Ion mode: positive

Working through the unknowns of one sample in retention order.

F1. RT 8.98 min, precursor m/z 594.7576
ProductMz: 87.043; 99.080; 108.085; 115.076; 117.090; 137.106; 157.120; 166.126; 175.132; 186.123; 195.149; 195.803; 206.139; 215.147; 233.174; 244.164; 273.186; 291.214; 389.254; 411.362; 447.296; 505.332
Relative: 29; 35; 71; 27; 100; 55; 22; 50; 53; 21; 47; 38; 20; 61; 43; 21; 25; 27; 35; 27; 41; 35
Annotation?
Low-mass fragments fit 87.043 C4H7O2+.

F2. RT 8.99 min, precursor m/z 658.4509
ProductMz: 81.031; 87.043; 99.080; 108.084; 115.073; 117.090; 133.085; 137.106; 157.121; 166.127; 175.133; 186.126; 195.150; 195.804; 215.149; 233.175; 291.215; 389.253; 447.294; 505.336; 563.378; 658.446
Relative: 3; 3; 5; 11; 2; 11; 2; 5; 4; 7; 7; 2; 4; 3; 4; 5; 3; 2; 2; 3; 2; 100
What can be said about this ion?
Low-mass fragments fit 137.106 C8H13N2+, 99.080 C6H11O+.

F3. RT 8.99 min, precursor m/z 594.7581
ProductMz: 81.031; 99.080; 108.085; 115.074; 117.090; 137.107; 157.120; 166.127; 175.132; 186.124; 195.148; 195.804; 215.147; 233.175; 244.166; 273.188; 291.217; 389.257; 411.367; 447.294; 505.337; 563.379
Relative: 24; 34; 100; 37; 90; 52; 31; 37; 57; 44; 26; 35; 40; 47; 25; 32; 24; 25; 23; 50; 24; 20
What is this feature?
Low-mass fragments fit 137.107 C8H13N2+.

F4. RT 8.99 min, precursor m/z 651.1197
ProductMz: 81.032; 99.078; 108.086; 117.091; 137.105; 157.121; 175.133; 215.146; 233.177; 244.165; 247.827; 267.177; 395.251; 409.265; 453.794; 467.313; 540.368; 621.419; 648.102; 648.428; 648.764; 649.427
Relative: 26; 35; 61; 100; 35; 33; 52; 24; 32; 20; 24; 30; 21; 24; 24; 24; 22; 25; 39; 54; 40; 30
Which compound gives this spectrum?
Low-mass fragments fit 117.091 C6H13O2+.

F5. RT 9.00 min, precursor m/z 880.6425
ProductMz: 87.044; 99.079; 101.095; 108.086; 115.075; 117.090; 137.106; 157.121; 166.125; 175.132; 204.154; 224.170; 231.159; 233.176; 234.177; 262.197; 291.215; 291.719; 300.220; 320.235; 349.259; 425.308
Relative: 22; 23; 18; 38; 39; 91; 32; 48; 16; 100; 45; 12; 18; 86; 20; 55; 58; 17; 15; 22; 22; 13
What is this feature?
Low-mass fragments fit 137.106 C8H13N2+, 87.044 C4H7O2+.

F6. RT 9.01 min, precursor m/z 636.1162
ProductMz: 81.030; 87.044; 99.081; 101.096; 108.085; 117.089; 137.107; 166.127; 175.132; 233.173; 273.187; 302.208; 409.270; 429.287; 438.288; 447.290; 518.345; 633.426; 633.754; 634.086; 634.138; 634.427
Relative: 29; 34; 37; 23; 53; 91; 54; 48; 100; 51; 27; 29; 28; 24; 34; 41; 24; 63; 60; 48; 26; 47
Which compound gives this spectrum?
Low-mass fragments fit 137.107 C8H13N2+, 101.096 C6H13O+, 87.044 C4H7O2+.

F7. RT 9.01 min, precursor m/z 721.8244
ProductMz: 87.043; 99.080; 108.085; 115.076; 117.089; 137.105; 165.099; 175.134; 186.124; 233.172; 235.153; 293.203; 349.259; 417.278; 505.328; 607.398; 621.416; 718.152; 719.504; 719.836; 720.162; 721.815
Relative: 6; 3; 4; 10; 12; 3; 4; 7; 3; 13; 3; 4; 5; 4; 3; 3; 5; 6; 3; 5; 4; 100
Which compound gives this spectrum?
Low-mass fragments fit 115.076 C6H11O2+, 87.043 C4H7O2+.

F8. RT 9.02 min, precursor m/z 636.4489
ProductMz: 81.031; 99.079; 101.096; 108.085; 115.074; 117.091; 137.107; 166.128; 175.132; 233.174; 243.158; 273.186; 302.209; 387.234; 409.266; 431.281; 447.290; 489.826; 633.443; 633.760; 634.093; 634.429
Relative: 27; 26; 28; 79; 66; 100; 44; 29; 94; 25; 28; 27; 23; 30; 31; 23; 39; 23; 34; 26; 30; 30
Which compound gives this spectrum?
Low-mass fragments fit 137.107 C8H13N2+, 117.091 C6H13O2+, 101.096 C6H13O+.

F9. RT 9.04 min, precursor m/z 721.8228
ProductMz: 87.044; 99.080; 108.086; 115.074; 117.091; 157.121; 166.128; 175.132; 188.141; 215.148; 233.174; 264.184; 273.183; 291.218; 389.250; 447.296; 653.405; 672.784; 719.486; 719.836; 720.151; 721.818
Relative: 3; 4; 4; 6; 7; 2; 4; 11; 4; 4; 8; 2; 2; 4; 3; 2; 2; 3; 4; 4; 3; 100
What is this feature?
Low-mass fragments fit 117.091 C6H13O2+, 87.044 C4H7O2+.

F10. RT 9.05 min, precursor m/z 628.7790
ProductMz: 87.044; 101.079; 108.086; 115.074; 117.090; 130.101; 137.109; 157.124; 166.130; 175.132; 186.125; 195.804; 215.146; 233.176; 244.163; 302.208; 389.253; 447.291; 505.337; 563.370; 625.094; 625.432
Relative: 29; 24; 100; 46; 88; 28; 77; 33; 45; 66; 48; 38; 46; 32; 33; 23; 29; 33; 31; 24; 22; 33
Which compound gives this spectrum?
Low-mass fragments fit 87.044 C4H7O2+.

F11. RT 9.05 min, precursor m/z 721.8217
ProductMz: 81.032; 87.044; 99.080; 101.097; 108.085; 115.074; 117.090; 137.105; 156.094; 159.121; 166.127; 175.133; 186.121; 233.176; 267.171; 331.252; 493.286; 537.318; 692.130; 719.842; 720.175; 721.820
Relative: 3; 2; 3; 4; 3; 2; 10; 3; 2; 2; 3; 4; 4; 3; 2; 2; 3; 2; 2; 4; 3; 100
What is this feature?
Low-mass fragments fit 99.080 C6H11O+, 87.044 C4H7O2+.

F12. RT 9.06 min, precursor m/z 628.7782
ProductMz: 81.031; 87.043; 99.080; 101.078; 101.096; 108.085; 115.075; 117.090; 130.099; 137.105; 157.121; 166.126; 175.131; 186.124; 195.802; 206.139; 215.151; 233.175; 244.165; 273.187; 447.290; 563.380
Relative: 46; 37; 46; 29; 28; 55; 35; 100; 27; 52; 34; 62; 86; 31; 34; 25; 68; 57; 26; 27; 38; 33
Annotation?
Low-mass fragments fit 115.075 C6H11O2+, 87.043 C4H7O2+.

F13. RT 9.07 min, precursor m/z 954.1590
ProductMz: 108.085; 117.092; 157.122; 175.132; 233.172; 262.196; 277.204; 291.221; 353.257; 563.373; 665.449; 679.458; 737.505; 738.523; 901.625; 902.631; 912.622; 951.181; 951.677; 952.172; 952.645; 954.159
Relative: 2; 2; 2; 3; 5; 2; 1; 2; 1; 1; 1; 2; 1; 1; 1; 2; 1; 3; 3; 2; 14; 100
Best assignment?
Low-mass fragments fit 157.122 C9H17O2+, 117.092 C6H13O2+.

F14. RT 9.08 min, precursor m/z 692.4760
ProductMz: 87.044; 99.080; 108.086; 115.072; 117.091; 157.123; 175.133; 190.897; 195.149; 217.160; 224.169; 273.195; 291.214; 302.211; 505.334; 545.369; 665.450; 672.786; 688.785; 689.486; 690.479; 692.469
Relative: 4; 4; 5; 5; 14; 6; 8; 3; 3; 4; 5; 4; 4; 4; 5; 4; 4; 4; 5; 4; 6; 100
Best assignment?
Low-mass fragments fit 157.123 C9H17O2+, 117.091 C6H13O2+, 87.044 C4H7O2+.

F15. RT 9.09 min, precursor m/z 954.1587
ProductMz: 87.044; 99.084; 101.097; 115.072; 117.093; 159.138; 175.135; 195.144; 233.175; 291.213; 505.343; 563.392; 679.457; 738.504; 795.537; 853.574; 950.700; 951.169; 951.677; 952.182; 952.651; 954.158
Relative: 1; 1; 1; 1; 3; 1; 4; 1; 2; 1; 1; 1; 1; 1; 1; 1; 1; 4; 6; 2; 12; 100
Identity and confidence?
Low-mass fragments fit 159.138 C9H19O2+, 87.044 C4H7O2+.

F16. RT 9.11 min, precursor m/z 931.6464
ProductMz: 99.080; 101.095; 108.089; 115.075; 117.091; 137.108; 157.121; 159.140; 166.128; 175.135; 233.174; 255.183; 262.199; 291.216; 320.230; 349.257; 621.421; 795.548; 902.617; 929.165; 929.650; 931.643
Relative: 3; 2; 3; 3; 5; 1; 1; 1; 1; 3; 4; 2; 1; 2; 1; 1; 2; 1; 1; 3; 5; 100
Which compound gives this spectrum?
Low-mass fragments fit 117.091 C6H13O2+, 99.080 C6H11O+.

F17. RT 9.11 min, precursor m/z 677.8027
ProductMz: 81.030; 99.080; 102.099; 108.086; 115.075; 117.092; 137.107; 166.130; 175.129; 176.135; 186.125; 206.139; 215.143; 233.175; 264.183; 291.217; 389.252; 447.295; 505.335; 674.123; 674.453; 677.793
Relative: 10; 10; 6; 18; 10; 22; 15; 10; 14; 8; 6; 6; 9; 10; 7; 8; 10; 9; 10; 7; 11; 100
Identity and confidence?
Low-mass fragments fit 137.107 C8H13N2+, 115.075 C6H11O2+.

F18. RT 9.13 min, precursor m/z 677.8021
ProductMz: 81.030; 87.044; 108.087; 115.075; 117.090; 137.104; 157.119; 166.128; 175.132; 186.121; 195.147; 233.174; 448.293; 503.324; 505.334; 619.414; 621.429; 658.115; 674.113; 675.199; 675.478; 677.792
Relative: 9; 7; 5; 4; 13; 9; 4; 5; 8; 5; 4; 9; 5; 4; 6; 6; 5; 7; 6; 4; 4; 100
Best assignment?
Low-mass fragments fit 115.075 C6H11O2+, 87.044 C4H7O2+.

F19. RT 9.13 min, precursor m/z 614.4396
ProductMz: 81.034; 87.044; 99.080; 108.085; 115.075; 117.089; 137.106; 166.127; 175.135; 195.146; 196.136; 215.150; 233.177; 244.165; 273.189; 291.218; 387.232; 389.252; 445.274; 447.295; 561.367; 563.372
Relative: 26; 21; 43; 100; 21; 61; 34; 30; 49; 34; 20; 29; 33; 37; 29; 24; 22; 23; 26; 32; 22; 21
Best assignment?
Low-mass fragments fit 115.075 C6H11O2+, 87.044 C4H7O2+, 81.034 C5H5O+.

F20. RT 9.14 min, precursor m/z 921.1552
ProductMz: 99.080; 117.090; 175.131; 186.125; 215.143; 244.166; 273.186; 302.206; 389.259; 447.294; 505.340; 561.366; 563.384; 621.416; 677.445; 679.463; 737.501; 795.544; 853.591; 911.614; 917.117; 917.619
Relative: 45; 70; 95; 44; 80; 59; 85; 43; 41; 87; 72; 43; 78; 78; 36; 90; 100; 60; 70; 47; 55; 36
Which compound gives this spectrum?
No annotation.

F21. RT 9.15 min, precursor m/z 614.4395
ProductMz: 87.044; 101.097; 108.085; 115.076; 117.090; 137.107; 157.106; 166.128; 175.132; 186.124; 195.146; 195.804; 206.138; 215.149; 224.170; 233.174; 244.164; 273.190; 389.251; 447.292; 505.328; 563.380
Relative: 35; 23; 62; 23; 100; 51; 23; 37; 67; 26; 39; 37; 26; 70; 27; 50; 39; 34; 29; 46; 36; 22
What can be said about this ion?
Low-mass fragments fit 137.107 C8H13N2+, 115.076 C6H11O2+, 87.044 C4H7O2+.

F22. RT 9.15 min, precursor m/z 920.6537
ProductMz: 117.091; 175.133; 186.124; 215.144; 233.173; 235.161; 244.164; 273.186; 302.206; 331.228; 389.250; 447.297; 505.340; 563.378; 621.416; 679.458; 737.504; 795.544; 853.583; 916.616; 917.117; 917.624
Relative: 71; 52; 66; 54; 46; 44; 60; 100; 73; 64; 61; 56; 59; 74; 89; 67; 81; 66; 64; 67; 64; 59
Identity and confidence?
Low-mass fragments fit 117.091 C6H13O2+.
